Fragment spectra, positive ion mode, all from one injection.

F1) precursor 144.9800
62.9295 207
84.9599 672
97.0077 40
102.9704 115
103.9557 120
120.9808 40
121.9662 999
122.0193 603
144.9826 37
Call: Likely inorganic or metal-containing ion. Elutes at 8.6 min.

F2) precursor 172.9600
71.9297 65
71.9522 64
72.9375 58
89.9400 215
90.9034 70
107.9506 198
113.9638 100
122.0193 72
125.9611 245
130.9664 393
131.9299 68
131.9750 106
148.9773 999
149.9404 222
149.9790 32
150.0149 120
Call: Likely inorganic or metal-containing ion. Elutes at 8.7 min.

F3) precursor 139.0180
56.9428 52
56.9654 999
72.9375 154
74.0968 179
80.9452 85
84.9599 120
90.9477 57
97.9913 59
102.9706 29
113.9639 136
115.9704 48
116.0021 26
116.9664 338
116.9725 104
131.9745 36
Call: Likely inorganic or metal-containing ion. Elutes at 9.3 min.

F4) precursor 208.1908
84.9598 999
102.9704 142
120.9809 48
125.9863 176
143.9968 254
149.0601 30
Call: Tentative composition C10H26NO3+. This spectrum alone may not be enough to confirm it. Some main peaks are unassigned, so the spectrum may be mixed. Elutes at 10.1 min.

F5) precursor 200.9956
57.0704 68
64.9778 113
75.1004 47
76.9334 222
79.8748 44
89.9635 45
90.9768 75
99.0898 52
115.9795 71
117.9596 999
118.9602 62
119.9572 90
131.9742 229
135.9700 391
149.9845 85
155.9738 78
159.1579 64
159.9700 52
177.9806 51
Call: Likely inorganic or metal-containing ion. Elutes at 10.4 min.

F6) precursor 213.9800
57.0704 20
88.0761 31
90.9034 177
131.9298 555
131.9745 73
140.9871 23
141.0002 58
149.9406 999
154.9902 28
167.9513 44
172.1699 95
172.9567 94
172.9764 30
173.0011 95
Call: Likely inorganic or metal-containing ion. Elutes at 10.4 min.

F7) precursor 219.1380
66.0660 61
82.9451 303
109.8950 55
136.9641 91
141.9820 57
154.9747 110
163.0754 242 C10H11O2+ (C4H8 lost)
177.0909 65 C11H13O2+ (C3H6 lost)
191.1436 142 C13H19O+ (CO lost)
205.1227 899 C13H17O2+ (CH2 lost)
219.1384 999 C14H19O2+ precursor
Call: Tentative composition C14H19O2+. This spectrum alone may not be enough to confirm it. Elutes at 10.4 min.

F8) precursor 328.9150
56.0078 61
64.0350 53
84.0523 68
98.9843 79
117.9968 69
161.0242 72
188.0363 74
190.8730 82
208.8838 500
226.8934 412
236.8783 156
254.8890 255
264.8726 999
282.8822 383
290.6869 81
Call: Likely inorganic or metal-containing ion. Elutes at 10.4 min.

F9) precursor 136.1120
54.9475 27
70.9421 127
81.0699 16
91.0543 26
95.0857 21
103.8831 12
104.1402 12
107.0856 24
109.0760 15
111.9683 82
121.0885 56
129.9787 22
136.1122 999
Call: Composition C9H14N+; not identified further. Elutes at 10.4 min.

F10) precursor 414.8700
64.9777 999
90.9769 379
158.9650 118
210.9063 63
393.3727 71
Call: Likely inorganic or metal-containing ion. Elutes at 10.4 min.

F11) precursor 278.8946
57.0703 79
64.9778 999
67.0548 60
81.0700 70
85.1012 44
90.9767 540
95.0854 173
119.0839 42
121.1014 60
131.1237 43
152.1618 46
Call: No confident formula. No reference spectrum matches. Elutes at 10.4 min.

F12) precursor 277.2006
57.0704 93 C4H9+
59.0496 999 C3H7O+
64.9778 82
87.0442 54 C4H7O2+ (C10H22O3 lost)
90.9767 620
130.9651 45
135.9007 41
241.7694 49
272.8049 45
Call: Tentative composition C14H29O5+. Another ion of the same compound would help confirm this. Elutes at 10.5 min.

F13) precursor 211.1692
57.0704 340 C4H9+ (C9H14O2 lost)
59.0497 178 C3H7O+ (C10H16O lost)
70.9582 35
72.9373 39
85.0286 234 C4H5O2+ (C9H18 lost)
88.9687 67
97.0649 720 C6H9O+ (C7H14O lost)
97.1013 36
99.0443 125 C5H7O2+ (C8H16 lost)
109.1011 39
111.9847 29
115.1118 147 C7H15O+ (C6H8O lost)
119.9574 65
128.9508 999
137.0965 101 C9H13O+ (C4H10O lost)
141.0908 105 C8H13O2+ (C5H10 lost)
146.9613 659
147.9448 25
155.1067 353 C9H15O2+ (C4H8 lost)
169.9779 71
193.1588 83 C13H21O+ (H2O lost)
211.1692 411 C13H23O2+ precursor
Call: Likely formula C13H22O2 ([M+H]+, ion C13H23O2+). Elutes at 10.5 min.

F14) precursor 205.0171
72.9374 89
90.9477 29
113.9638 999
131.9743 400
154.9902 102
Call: Likely inorganic or metal-containing ion. Elutes at 10.5 min.

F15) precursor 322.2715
91.0542 665 C7H7+
103.8473 47
198.1281 299
305.8169 59
322.2717 999 C18H37NNaO2+ precursor
Call: Tentative composition C18H37NNaO2+. Elutes at 10.5 min.

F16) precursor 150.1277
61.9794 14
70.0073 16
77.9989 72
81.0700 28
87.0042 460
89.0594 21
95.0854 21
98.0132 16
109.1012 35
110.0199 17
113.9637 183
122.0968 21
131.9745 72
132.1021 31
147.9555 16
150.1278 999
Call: Tentative composition C10H16N+. Elutes at 10.6 min.

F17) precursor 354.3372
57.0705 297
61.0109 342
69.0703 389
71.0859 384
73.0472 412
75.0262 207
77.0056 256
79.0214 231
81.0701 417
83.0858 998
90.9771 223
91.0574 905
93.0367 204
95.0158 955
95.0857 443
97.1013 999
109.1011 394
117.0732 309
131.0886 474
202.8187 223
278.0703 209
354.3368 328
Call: No confident formula. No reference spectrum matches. Elutes at 10.6 min.

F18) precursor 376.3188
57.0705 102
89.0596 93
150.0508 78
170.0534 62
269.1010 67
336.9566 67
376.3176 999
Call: Tentative composition C22H43NNaO2+. Another ion of the same compound would help confirm this. Elutes at 10.7 min.

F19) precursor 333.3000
57.0704 296 C4H9+
71.0860 382 C5H11+
85.1014 99 C6H13+
89.0599 999
91.9118 71
95.0853 67 C7H11+
133.0865 100
151.0965 125 C6H15O4+ (C13H26 lost)
176.8057 62
Call: Tentatively 2-[2-(2-tridecoxyethoxy)ethoxy]ethanol, CCCCCCCCCCCCCOCCOCCOCCO or a related isomer (C19H40O4, [M+H]+). Likely class: Organooxygen compounds. Elutes at 10.7 min.
Possible structures for C19H40O4 [M+H]+ (probability): 2-[2-(2-tridecoxyethoxy)ethoxy]ethanol, CCCCCCCCCCCCCOCCOCCOCCO: 37%; 2-[2-[2-(11-methyldodecoxy)ethoxy]ethoxy]ethanol, CC(C)CCCCCCCCCCOCCOCCOCCO: 4%; not listed: 59%

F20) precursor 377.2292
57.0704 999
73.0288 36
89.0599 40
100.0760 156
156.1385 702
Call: Formula candidates: C17H33N2O7+ (score 0.11, explains 100%). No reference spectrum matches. Elutes at 10.8 min.

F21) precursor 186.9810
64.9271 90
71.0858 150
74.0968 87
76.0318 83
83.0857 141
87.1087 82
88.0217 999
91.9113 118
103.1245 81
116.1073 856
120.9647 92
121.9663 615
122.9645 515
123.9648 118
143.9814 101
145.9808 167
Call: Likely inorganic or metal-containing ion. This scan alone may not settle the call. Elutes at 11.0 min.

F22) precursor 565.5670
91.9113 82
172.8042 67
229.0075 64
281.2949 156 C18H37N2+
282.2786 999 C18H36NO+
310.3099 797 C20H40NO+
469.3678 84
Call: Tentatively N-[2-(hexadecanoylamino)ethyl]octadecanamide, CCCCCCCCCCCCCCCCCC(=O)NCCNC(=O)CCCCCCCCCCCCCCC or a related isomer (C36H72N2O2, [M+H]+). Elutes at 11.4 min.
Possible structures for C36H72N2O2 [M+H]+ (probability): N-[2-(hexadecanoylamino)ethyl]octadecanamide, CCCCCCCCCCCCCCCCCC(=O)NCCNC(=O)CCCCCCCCCCCCCCC: 41%; not listed: 59%

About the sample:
Acquired on: Q Exactive
Sample metadata: run type: blank
Study: ONR Primary - Rat - fecal
MassIVE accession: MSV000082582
